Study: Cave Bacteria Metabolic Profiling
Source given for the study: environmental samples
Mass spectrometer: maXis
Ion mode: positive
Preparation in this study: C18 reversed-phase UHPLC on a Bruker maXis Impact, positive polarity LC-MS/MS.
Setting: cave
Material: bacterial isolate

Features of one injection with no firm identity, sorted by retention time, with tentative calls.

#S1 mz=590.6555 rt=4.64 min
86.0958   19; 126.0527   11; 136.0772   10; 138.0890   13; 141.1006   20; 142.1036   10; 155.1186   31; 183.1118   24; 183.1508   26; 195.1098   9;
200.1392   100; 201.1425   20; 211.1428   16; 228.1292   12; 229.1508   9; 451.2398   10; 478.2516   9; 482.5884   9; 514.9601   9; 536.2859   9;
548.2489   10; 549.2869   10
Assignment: Fragments with one fitting formula: 86.0958 C5H12N+. Possible markers: 86.0958 (leucine or isoleucine immonium).

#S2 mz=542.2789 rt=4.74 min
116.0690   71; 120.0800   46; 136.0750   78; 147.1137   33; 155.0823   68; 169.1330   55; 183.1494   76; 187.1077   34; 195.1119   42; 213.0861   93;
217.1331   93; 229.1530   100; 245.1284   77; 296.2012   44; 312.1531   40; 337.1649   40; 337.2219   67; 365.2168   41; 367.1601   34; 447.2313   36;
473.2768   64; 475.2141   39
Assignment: Formula candidates: C31H41KN3O3+ 0.61. The first would be C31H41N3O3 as [M+K]+. If C31H41KN3O3+: peaks explained: 475.2141 C30H32KN2O+, 473.2768 C30H37N2O3+, 447.2313 C27H36KO3+, 367.1601 C23H24KN2+, 365.2168 C18H34KN2O3+, 337.2219 C17H34KN2O2+, 337.1649 C19H26KN2O+, 312.1531 C21H18N3+, 229.1530 C11H21N2O3+, 195.1119 C10H15N2O2+, 187.1077 C8H15N2O3+, 183.1494 C10H19N2O+, 169.1330 C9H17N2O+, 147.1137 C6H15N2O2+, 136.0750 C8H10NO+, 120.0800 C8H10N+, 116.0690 C5H10NO2+.

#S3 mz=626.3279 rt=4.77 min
116.0691   14; 183.1497   97 (C10H19N2O+); 188.0447   18 (C9H6N3O2+); 206.0557   27 (C9H8N3O3+); 207.0556   8 (C13H7N2O+); 211.1445   61 (C11H19N2O2+); 212.1459   6; 229.1565   35; 273.1347   100; 274.1371   29;
301.1293   71; 302.1350   14; 326.2061   21; 398.1800   35; 400.1862   6; 478.9977   8; 512.2549   10 (C26H34N5O6+); 541.0026   12; 542.0078   8; 622.0286   8;
623.0296   75; 624.0327   27
Assignment: Ion C31H44N7O7+, likely [M+H]+ of C31H43N7O7; structure open. Confidence 0.83.

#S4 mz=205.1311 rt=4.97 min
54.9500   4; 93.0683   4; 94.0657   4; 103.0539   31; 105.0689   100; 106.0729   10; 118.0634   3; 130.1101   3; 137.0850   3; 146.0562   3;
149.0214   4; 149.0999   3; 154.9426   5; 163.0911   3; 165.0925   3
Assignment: Formula candidates: C12H17N2O+ 0.15.

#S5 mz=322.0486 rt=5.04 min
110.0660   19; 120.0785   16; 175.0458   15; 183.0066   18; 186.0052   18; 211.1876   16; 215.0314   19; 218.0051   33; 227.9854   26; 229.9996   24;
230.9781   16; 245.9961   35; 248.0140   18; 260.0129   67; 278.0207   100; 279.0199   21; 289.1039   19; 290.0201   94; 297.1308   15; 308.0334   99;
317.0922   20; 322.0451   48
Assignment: Neutral losses: CH4O to 290.0201. Formula candidates: C13H12N3O5S+ 0.46.

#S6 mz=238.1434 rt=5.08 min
91.0519   4; 94.0665   5 (C6H8N+); 108.0788   3; 109.0637   20 (C7H9O+); 109.1001   4 (C8H13+); 119.0849   7 (C9H11+); 120.0803   4; 121.0886   4; 135.1007   5 (C6H15O3+); 136.1113   39 (C9H14N+);
137.0962   7 (C9H13O+); 137.1140   6; 148.0751   31 (C9H10NO+ (loss of C4H10O2)); 149.0852   5; 150.1262   6 (C10H16N+ (loss of C3H4O3)); 162.0915   3; 178.1223   100 (C11H16NO+ (loss of C2H4O2)); 179.1245   12; 238.1435   8 (C13H20NO3+ precursor)
Assignment: Ion C13H20NO3+, likely [M+H]+ of C13H19NO3; structure open. Confidence 0.83.

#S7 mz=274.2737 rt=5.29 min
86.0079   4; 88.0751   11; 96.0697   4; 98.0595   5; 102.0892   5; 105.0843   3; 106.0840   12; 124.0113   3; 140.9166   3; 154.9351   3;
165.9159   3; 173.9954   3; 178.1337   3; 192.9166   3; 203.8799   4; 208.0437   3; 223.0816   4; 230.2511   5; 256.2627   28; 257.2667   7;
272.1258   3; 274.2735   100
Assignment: Best ion formula, uncertain: C16H36NO2+.

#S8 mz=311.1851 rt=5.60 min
84.9567   7; 107.0467   4; 109.0285   4 (C6H5O2+); 110.0699   4; 111.0433   9 (C6H7O2+); 111.0770   4; 120.0827   4; 121.0999   4; 125.0983   4; 153.0543   24 (C8H9O3+);
154.0558   4; 163.1109   6 (C11H15O+); 164.0507   4; 181.0517   6 (C9H9O4+); 181.1198   13; 191.1073   19 (C12H15O2+); 192.1098   5; 203.0693   5; 209.1166   100 (C12H17O3+); 210.1180   11;
237.1105   12 (C13H17O4+ (loss of C4H10O)); 311.1895   5
Assignment: Ion C17H27O5+, likely [M+H]+ of C17H26O5; structure open. Confidence 0.86.
